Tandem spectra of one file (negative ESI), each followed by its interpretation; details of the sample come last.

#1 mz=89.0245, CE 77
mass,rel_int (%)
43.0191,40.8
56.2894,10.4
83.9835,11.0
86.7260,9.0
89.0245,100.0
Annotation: Ion formula C3H5O3-; adduct and structure open. This scan alone may not settle the call. Estimated probability 0.98. Retention 15.5 min.
Assigned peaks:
43.0191 C2H3O- (loss of CH2O2)
89.0245 precursor

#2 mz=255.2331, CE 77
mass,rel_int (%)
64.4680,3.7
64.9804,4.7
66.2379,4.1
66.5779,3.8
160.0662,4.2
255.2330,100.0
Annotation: Ion formula C16H31O2-; adduct and structure open. This scan alone may not settle the call. Retention 15.5 min.

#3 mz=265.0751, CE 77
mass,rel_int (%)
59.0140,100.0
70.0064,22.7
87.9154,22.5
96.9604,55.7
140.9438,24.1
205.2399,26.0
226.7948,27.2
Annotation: Ion formula probably C10H17O6S-. Estimated probability 0.51. Retention 15.5 min.
Assigned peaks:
59.0140 C2H3O2-
96.9604 HO4S-

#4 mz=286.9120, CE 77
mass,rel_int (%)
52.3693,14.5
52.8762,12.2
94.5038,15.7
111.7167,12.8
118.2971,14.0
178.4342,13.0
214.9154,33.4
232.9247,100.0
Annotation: Reads as inorganic or metal-containing ion. This scan alone may not settle the call. Estimated probability 0.78. Retention 15.5 min.

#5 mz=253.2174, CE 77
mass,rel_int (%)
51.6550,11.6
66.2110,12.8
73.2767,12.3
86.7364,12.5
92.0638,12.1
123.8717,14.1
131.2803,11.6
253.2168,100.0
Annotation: Ion formula C16H29O2-; adduct and structure open. This scan alone may not settle the call. Retention 15.5 min.

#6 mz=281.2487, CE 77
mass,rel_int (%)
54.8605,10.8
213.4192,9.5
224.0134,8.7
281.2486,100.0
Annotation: Ion formula C18H33O2-; adduct and structure open. This scan alone may not settle the call. Retention 15.5 min.

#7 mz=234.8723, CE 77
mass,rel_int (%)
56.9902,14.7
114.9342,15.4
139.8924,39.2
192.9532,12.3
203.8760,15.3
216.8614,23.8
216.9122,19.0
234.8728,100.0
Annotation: Reads as inorganic or metal-containing ion. Estimated probability 0.80. Retention 15.5 min.

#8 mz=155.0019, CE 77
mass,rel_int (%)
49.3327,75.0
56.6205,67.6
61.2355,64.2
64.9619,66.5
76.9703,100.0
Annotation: Ion formula C3H7O5S-; adduct and structure open. This scan alone may not settle the call. Retention 15.5 min.

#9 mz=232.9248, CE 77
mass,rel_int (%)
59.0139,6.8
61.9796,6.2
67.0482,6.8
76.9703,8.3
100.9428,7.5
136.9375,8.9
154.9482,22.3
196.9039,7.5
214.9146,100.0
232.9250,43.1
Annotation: Reads as inorganic or metal-containing ion. Estimated probability 0.80. Retention 15.5 min.

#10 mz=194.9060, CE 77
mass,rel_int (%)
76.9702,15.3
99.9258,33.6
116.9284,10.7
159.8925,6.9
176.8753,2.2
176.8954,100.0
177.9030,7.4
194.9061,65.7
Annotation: Reads as inorganic or metal-containing ion. Estimated probability 0.80. Retention 15.5 min.

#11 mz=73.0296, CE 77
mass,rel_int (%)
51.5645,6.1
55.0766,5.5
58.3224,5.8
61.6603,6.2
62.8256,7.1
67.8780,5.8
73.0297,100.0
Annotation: Ion formula C3H5O2-; adduct and structure open. This scan alone may not settle the call. Retention 15.5 min.

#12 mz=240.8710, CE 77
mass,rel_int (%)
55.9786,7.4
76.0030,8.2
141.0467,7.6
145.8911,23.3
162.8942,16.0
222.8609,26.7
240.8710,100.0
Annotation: Reads as inorganic or metal-containing ion. This scan alone may not settle the call. Estimated probability 0.78. Retention 15.5 min.

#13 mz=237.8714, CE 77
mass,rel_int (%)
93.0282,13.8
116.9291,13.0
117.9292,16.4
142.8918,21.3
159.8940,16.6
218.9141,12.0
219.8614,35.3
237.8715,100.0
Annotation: Reads as inorganic or metal-containing ion. Estimated probability 0.80. Retention 15.5 min.

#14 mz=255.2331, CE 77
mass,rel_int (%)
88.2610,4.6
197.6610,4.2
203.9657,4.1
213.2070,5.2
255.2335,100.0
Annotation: Ion formula probably C16H31O2-. This scan alone may not settle the call. Retention 15.5 min.

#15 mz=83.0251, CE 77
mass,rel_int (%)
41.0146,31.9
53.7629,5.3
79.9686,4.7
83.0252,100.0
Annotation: C3H3N2O-; most likely C3H4N2O as [M-H]-. No structure assigned. This scan alone may not settle the call. Estimated probability 0.91. Retention 15.5 min.
Candidates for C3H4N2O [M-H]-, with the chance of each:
N-cyanoacetamide, CC(=O)NC#N: 0.41
not listed: 0.59

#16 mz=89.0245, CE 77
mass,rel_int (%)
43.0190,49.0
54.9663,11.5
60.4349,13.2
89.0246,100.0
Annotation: Ion formula C3H5O3-; adduct and structure open. This scan alone may not settle the call. Estimated probability 0.98. Retention 15.5 min.
Assigned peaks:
43.0190 C2H3O- (loss of CH2O2)
89.0246 precursor

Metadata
Species: Escherichia coli
MS platform: Thermo Orbitrap Exploris 240
Preparation in this study: Cells quenched, chloroform/methanol/water extraction with freeze-thaw, methanol precipitation, HILIC (Z-HILIC) Vanquish UHPLC on Orbitrap Exploris 240, positive and negative ESI, data-dependent MS/MS.
Time: 2 h
Material: bacterial cell pellet
Dose: 4x MIC
Strain: clinical isolate
Data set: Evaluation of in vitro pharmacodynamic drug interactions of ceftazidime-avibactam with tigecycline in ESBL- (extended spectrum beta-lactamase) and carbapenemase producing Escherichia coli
